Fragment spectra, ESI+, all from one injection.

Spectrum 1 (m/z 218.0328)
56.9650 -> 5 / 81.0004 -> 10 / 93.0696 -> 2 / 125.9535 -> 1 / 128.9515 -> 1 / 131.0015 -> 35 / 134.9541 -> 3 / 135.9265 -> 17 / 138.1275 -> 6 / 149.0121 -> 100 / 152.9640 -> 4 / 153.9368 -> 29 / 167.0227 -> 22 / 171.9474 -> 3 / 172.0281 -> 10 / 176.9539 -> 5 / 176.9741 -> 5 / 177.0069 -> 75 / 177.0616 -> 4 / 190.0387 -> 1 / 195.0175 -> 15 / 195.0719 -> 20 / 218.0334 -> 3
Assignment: Likely metal adduct ion. This scan alone may not settle the call. Elutes at 5.6 min.

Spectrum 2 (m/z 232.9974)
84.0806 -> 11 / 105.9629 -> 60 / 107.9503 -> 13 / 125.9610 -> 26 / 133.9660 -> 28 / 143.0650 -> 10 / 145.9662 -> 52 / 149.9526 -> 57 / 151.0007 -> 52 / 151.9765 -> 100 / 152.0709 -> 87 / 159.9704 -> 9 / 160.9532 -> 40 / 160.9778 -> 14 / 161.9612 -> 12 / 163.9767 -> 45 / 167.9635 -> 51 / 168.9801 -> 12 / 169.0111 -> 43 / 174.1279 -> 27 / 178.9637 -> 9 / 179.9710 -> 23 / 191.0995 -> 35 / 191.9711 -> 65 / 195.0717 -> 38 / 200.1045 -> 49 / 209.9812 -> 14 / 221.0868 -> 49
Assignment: Likely inorganic or metal-containing ion. Elutes at 5.6 min.

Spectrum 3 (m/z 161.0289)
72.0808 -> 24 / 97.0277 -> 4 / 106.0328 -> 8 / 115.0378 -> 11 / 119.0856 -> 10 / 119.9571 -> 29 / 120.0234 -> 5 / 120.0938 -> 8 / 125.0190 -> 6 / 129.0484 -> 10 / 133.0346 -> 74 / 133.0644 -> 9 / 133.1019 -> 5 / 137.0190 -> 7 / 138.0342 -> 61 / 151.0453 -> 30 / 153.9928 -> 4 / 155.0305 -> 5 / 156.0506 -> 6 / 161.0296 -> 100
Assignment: Reads as magnesium adduct ion (MgC4H9O5+). Elutes at 5.6 min.

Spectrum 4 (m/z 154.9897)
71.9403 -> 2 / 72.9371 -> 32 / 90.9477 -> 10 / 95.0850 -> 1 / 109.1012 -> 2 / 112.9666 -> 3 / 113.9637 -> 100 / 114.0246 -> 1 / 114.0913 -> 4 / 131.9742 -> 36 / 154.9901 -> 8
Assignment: Likely inorganic or metal-containing ion. Elutes at 5.7 min.

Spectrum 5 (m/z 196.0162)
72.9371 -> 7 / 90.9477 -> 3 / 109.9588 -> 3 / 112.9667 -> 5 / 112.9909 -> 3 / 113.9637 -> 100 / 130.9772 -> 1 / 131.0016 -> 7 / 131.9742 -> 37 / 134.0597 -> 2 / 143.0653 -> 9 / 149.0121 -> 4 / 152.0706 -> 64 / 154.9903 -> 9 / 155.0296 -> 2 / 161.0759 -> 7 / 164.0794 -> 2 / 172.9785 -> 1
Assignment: Reads as iron adduct ion (FeC6H10N3O+). Elutes at 5.7 min.

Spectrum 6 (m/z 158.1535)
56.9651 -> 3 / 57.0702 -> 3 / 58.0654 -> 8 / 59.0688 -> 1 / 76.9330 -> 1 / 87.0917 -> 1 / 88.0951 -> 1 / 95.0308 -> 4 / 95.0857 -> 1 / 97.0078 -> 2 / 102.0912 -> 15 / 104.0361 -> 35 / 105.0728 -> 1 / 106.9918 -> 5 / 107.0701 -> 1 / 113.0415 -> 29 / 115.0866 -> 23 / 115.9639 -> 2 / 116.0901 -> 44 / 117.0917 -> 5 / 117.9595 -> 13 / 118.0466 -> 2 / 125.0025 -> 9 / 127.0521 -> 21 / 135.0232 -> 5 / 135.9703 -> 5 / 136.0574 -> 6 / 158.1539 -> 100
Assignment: Best ion formula, uncertain: C9H20NO+. Much of the strong signal is not assigned to this ion. Elutes at 5.7 min.

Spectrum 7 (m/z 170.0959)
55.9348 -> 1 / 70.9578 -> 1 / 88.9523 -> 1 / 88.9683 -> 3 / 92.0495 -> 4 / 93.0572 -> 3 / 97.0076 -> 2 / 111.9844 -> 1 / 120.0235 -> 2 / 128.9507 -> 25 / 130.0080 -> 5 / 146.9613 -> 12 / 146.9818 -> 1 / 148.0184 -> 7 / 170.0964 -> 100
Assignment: Best ion formula, uncertain: C12H12N+. Elutes at 5.7 min.

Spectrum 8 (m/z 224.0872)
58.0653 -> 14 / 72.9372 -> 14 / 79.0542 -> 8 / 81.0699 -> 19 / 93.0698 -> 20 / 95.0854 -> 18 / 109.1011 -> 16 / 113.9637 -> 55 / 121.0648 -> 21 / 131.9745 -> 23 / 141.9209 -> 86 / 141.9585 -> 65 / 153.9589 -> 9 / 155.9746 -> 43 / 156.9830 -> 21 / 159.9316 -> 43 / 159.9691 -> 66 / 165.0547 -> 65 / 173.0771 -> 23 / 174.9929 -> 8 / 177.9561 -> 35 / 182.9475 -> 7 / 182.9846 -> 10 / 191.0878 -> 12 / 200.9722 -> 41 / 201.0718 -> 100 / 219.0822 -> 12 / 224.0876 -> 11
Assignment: Small ions: 121.0648 C8H9O+, 58.0653 C3H8N+. Elutes at 5.7 min.

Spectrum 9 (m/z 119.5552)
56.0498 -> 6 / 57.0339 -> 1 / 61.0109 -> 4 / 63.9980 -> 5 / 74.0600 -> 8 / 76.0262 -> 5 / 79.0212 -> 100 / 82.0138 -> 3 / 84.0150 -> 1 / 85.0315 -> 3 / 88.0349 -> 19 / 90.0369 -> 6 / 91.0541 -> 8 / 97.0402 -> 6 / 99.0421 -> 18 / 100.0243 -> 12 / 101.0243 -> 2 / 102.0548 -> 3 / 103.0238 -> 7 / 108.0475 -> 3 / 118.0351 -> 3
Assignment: No confident match or formula. Elutes at 5.7 min.

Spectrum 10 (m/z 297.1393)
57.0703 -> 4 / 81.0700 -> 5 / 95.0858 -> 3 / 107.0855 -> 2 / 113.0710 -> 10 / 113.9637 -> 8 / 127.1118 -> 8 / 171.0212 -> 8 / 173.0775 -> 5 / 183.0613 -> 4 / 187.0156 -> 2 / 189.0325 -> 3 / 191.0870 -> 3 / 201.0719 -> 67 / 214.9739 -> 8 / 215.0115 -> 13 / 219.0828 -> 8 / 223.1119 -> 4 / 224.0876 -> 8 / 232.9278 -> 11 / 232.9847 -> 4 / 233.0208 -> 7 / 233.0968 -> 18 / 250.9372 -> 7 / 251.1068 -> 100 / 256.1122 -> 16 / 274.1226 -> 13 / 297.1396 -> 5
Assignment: Small ions: 113.0710 C5H9N2O+. Elutes at 5.7 min.

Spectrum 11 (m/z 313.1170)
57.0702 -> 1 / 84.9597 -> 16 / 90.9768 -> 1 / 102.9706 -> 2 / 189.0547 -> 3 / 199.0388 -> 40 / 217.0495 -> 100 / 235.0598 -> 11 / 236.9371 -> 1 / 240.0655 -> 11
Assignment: Formula candidates: C17H17N2O4+ (67% of fragment height). The first would be C17H16N2O4 as [M+H]+. Assuming C17H17N2O4+: fragments: 240.0655 C14H10NO3+, 217.0495 C12H9O4+, 199.0388 C12H7O3+. Elutes at 5.7 min.

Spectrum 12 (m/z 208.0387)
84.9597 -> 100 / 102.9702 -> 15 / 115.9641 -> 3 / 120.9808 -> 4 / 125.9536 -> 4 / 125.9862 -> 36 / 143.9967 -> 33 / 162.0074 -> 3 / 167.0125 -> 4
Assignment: Reads as calcium adduct ion (CaC7H10N3O2+). Elutes at 5.7 min.

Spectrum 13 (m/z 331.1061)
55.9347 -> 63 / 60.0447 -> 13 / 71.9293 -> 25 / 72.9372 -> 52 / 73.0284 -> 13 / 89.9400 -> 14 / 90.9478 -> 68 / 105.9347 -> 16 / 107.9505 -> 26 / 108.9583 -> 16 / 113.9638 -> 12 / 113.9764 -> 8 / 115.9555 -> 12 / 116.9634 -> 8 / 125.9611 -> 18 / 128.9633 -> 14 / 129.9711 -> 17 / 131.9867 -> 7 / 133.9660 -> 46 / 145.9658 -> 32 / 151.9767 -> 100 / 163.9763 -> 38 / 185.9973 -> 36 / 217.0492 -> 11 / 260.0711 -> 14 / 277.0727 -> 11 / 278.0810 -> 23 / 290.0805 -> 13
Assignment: Reads as iron adduct ion (FeC13H25NO5+). Elutes at 5.7 min.

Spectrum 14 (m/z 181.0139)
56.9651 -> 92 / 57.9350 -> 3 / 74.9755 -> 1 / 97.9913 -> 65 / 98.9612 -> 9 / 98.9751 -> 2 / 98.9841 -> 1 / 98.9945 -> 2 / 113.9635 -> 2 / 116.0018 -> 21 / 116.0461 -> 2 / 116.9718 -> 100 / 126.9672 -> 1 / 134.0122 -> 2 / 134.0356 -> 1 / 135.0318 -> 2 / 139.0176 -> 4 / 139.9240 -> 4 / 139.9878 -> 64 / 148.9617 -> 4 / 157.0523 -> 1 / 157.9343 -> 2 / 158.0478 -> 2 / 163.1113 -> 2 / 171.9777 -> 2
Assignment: Likely inorganic or metal-containing ion. Elutes at 5.7 min.

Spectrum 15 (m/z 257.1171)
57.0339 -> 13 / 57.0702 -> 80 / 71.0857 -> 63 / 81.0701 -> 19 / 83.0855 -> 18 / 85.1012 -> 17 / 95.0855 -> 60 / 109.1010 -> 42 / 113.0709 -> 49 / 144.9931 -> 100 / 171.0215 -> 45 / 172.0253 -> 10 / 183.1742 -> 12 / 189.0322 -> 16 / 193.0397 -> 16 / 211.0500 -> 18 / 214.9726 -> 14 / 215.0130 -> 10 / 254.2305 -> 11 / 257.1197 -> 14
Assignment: Small ions: 113.0709 C5H9N2O+, 109.1010 C8H13+, 95.0855 C7H11+, 85.1012 C6H13+, 83.0855 C6H11+, 81.0701 C6H9+, 71.0857 C5H11+, 57.0702 C4H9+, 57.0339 C3H5O+. Elutes at 5.8 min.

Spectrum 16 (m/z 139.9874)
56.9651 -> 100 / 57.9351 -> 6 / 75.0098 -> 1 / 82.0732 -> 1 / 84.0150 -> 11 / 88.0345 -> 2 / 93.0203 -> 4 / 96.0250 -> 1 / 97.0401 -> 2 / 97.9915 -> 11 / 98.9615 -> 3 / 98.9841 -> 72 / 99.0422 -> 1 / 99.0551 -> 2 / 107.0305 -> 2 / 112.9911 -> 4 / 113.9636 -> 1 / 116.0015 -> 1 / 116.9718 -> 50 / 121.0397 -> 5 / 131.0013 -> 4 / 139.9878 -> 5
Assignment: Likely inorganic or metal-containing ion. Elutes at 5.8 min.

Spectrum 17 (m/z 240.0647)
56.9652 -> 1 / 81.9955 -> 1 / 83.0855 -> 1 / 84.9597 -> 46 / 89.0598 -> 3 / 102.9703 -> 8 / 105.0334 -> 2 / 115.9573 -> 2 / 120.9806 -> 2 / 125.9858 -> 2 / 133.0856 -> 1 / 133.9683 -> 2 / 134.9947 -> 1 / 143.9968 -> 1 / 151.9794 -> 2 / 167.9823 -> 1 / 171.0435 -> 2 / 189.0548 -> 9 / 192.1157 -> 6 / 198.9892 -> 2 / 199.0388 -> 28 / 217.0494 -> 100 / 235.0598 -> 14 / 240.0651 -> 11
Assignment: Reads as calcium adduct ion (CaC8H14N3O3+). Elutes at 5.8 min.

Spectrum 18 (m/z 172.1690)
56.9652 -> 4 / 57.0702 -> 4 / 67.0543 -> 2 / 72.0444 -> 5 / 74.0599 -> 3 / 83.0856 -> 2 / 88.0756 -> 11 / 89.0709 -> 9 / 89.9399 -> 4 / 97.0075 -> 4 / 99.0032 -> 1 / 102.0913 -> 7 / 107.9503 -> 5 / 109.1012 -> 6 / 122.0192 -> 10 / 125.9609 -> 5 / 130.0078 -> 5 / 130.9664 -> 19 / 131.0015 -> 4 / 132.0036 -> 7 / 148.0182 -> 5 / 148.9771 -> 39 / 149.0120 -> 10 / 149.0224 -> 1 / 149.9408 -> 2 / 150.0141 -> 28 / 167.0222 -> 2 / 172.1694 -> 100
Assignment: C10H22NO+; most likely C10H21NO as [M+H]+. No structure assigned. Elutes at 5.8 min.

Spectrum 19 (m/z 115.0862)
56.0498 -> 3 = C3H6N+ loss of C2H5NO / 58.0654 -> 20 = C3H8N+ loss of C2H3NO / 87.0917 -> 14 = C4H11N2+ loss of CO / 115.0865 -> 100 = C5H11N2O+ (precursor)
Assignment: Tentatively 1,3-Dimethyl-2-imidazolidinone, CN1CCN(C)C1=O (C5H10N2O, [M+H]+). Elutes at 5.8 min.
Possible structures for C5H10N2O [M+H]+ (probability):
  1,3-Dimethyl-2-imidazolidinone, CN1CCN(C)C1=O: 0.68
  1-methylpiperazin-2-one, CN1CCNCC1=O: 0.07
  something else: 0.25

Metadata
Species: Pan troglodytes
MS platform: Q Exactive
Preparation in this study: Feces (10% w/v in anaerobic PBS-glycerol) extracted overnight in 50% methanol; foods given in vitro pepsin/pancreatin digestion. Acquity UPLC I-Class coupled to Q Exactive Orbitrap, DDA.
Material: feces
Extract: 50% methanol
Method: LC-MS/MS, Q Exactive, DDA
Project: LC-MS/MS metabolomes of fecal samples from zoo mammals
